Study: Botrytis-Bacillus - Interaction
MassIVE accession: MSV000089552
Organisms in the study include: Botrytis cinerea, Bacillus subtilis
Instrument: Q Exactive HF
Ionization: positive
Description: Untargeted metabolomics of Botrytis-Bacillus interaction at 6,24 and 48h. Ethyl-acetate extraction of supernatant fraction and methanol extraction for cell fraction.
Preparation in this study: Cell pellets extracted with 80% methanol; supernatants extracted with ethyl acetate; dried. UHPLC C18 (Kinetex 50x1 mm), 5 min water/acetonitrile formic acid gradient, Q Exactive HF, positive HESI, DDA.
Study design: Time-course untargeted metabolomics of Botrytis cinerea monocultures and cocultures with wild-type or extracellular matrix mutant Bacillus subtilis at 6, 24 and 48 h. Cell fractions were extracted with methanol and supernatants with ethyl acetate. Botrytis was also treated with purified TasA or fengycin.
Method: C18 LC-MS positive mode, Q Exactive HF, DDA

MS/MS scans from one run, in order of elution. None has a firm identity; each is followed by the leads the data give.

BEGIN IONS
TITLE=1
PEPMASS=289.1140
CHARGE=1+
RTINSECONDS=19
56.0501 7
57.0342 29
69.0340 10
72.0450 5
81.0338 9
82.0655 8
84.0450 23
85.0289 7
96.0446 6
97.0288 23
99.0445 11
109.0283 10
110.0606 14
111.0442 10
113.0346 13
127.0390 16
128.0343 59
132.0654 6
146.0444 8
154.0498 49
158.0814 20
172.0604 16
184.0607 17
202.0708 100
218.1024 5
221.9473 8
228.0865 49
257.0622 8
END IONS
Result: By mass alone: 158.0814 C7H12NO3+, 154.0498 C7H8NO3+, 132.0654 C5H10NO3+, 128.0343 C5H6NO3+, 127.0390 C6H7O3+, 113.0346 C4H5N2O2+, 111.0442 C6H7O2+, 110.0606 C6H8NO+, 109.0283 C6H5O2+, 96.0446 C5H6NO+, 85.0289 C4H5O2+, 84.0450 C4H6NO+, 82.0655 C5H8N+, 81.0338 C5H5O+, 72.0450 C3H6NO+, 69.0340 C4H5O+, 56.0501 C3H6N+. Often a marker: 84.0450 (glutamate or glutamine fragment); isomers are possible. No confident formula. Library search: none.

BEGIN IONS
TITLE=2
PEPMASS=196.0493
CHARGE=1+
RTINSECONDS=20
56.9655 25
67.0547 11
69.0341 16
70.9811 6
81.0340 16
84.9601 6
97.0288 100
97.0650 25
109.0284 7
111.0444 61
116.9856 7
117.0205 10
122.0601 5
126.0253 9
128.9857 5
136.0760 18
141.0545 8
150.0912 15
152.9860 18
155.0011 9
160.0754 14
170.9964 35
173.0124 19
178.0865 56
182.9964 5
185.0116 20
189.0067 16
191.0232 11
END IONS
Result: By mass alone: 122.0601 C7H8NO+. No confident formula. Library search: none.

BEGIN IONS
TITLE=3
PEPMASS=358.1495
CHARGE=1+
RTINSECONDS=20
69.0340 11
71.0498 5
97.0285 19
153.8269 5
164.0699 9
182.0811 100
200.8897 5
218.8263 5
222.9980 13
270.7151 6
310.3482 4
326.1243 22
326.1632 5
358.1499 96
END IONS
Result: Mass differences fit CH4O to 326.1243. Candidate ion formulas, none certain: C16H24NO8+, score 0.70. If C16H24NO8+: assigned ions: 326.1243 C15H20NO7+, 182.0811 C9H12NO3+, 97.0285 C5H5O2+, 71.0498 C4H7O+, 69.0340 C4H5O+. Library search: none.

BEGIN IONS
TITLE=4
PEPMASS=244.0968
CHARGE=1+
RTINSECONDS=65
84.0450 4 C4H6NO+
86.0973 4
130.0649 18 C9H8N+
198.0911 100 C13H12NO+
198.1115 5
217.8131 4
226.0864 29 C14H12NO2+
244.0961 9 precursor
END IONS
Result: Likely formula C14H13NO3 ([M+H]+, ion C14H14NO3+). (p = 0.88).
Ranked candidates for C14H13NO3 [M+H]+: 14% O=C(Cc1c[nH]c2ccccc12)OCC#CCO (in silico); 6% 6-(1H-indol-3-yl)-4,5-dioxohexanal, O=CCCC(=O)C(=O)Cc1c[nH]c2ccccc12; 80% something else

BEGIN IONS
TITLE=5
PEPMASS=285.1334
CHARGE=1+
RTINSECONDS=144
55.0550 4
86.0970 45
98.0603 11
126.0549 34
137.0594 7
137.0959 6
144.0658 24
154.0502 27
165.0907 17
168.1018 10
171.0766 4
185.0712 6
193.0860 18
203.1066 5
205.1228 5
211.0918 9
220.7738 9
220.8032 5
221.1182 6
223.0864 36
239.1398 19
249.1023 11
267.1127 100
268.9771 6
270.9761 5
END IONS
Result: By mass alone: 126.0549 C6H8NO2+, 98.0603 C5H8NO+, 86.0970 C5H12N+. Often a marker: 86.0970 (leucine or isoleucine immonium); isomers are possible. No confident formula. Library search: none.

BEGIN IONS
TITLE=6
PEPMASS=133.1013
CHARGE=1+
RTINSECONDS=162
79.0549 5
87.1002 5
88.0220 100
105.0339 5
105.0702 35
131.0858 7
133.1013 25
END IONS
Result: Composition C10H13+; not identified further. Some main peaks are unassigned, so the spectrum may be mixed.

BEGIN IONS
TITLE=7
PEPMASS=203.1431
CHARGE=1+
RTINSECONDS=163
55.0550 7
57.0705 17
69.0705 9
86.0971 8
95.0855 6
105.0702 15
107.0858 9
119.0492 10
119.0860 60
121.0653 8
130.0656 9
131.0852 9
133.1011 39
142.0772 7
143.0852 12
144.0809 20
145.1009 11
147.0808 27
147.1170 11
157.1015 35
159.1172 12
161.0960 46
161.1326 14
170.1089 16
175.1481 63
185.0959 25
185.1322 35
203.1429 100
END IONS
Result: Mass differences fit H2O to 185.1322, CO to 175.1481, C3H6 to 161.0960, C2H6O to 157.1015. By mass alone: 161.1326 C12H17+, 161.0960 C11H13O+, 159.1172 C12H15+, 157.1015 C12H13+, 147.1170 C11H15+, 144.0809 C10H10N+, 133.1011 C10H13+, 130.0656 C9H8N+, 121.0653 C8H9O+, 119.0860 C9H11+, 107.0858 C8H11+, 105.0702 C8H9+, 95.0855 C7H11+, 69.0705 C5H9+. No confident formula. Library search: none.

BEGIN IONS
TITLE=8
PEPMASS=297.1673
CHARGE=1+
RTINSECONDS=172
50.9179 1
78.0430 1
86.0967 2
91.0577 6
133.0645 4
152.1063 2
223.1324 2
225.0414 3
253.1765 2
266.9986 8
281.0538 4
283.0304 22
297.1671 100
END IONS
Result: Ion formula probably C14H26NaO5+. This ion alone may not settle the call.

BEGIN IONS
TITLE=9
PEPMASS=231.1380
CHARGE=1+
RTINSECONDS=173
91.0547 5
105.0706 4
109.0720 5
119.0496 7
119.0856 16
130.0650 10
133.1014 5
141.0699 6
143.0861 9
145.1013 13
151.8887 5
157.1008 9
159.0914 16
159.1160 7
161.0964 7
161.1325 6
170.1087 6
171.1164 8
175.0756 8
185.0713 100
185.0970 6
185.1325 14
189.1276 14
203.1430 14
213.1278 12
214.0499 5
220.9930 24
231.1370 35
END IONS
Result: Composition C15H19O2+; not identified further. Some main peaks are unassigned, so the spectrum may be mixed.

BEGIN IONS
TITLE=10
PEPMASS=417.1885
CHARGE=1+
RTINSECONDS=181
83.0496 9 C5H7O+
111.0444 32 C6H7O2+
129.0523 4 C4H10NaO3+
173.8861 4
223.1761 8
223.1981 4
227.1406 15 C14H20NaO+
289.1409 55 C15H22NaO4+
360.8823 3
399.1740 11
417.1880 100 precursor
END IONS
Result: Ion formula probably C21H30NaO7+. (p = 0.76)

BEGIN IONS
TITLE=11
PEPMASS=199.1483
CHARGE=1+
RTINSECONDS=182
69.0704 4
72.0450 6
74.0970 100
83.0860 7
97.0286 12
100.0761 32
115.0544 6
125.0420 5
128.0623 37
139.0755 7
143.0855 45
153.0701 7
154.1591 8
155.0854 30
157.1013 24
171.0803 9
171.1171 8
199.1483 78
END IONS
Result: Ion formula probably C15H19+.

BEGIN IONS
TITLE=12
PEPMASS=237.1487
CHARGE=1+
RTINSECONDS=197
55.9351 4
69.0706 11 C5H9+
93.0702 5 C7H9+
107.0857 7 C8H11+
117.0698 5 C9H9+
121.0648 5 C8H9O+
121.1013 11 C9H13+
135.0801 5 C9H11O+
149.1324 34 C11H17+
159.1170 20 C12H15+
163.0750 4 C10H11O2+
173.1319 5 C13H17+
177.1274 100 C12H17O+
186.1032 5
191.1433 6 C13H19O+
201.1270 13 C14H17O+
213.9230 6
219.1365 14
237.1474 14 precursor
END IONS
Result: Composition C14H21O3+; not identified further. This scan alone may not settle the call. (p = 0.98)

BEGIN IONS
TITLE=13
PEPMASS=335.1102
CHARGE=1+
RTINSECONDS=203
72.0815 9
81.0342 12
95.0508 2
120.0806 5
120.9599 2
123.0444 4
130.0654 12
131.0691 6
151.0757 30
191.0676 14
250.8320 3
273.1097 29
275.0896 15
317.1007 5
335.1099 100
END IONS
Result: Mass differences fit H2O to 317.1007, C2H4O2 to 275.0896. By mass alone: 151.0757 C9H11O2+, 130.0654 C9H8N+, 123.0444 C7H7O2+, 120.0806 C8H10N+. Often a marker: 130.0654 (indole methylene), 120.0806 (phenylalanine immonium); isomers are possible. No confident formula. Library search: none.

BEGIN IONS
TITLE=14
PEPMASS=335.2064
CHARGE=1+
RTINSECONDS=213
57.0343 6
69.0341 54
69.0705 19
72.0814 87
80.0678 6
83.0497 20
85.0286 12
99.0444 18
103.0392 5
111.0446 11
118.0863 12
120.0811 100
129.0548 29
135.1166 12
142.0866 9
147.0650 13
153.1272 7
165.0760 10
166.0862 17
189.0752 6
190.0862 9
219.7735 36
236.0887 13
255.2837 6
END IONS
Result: By mass alone: 165.0760 C6H13O5+, 153.1272 C10H17O+, 142.0866 C7H12NO2+, 135.1166 C10H15+, 129.0548 C6H9O3+, 120.0811 C8H10N+, 118.0863 C5H12NO2+, 111.0446 C6H7O2+, 103.0392 C4H7O3+, 99.0444 C5H7O2+, 85.0286 C4H5O2+, 83.0497 C5H7O+, 72.0814 C4H10N+, 69.0341 C4H5O+. Often a marker: 120.0811 (phenylalanine immonium); isomers are possible. No confident formula. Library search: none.

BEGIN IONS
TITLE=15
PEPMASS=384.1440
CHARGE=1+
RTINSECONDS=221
124.0395 100 C6H6NO2+
218.0383 14
261.1123 19 C15H17O4+
END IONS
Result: Ion formula probably C21H22NO6+. This scan alone may not settle the call. (p = 0.72)

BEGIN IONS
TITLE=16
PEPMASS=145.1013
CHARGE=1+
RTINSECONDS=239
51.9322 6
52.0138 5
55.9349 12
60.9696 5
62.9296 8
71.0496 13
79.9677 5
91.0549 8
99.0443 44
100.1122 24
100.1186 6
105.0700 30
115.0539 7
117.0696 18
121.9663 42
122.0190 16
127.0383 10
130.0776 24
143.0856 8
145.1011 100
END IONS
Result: Composition C11H13+; not identified further. This scan alone may not settle the call.

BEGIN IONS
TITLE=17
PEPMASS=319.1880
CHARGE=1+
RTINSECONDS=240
69.0704 9 C5H9+
83.0862 12 C6H11+
127.0389 7 C6H7O3+
172.0061 54
179.8431 7
259.1671 100 C15H24NaO2+
273.0688 29
303.3364 10
319.1886 85 precursor
END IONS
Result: Ion formula probably C17H28NaO4+. (p = 0.68)

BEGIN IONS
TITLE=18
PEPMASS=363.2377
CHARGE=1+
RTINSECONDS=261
55.0548 14 C4H7+
57.0342 9 C3H5O+
69.0341 86 C4H5O+
69.0704 12 C5H9+
71.0497 11 C4H7O+
74.0969 23
81.0340 10 C5H5O+
83.0496 36 C5H7O+
83.0860 17 C6H11+
85.0289 17 C4H5O2+
99.0445 30 C5H7O2+
103.0397 7 C4H7O3+
107.0862 7 C8H11+
111.0449 31 C6H7O2+
123.0442 19 C7H7O2+
125.0967 8 C8H13O+
129.0548 51 C6H9O3+
147.0650 23 C6H11O4+
163.1482 14 C12H19+
165.0758 18 C6H13O5+
181.1581 7
189.0751 9
250.1046 100
266.1357 10
290.1394 9
301.1402 20
303.1197 11
317.1797 9
END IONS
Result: Ion formula probably C18H35O7+. (p = 0.62)

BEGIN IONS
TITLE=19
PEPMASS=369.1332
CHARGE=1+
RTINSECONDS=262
91.0547 100 C7H7+
109.0286 4 C6H5O2+
159.0443 6 C10H7O2+
161.0235 4 C9H5O3+
167.0349 5 C8H7O4+
175.0755 19 C11H11O2+
191.0344 5 C10H7O4+
195.0812 7 C14H11O+
203.0345 20 C11H7O4+
203.0700 23 C12H11O3+
205.0497 5 C11H9O4+
207.0289 5 C10H7O5+
219.0043 7
219.0315 9
221.0446 12 C11H9O5+
221.0805 10 C12H13O4+
231.0652 24 C13H11O4+
249.0395 4 C12H9O6+
253.1227 8 C17H17O2+
278.0786 12 C14H14O6+•
281.0805 12 C17H13O4+
281.1176 19 C18H17O3+
284.0662 4
291.1011 9
323.1284 4 C20H19O4+
END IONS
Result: Likely formula C21H20O6 ([M+H]+, ion C21H21O6+). (p = 0.85)
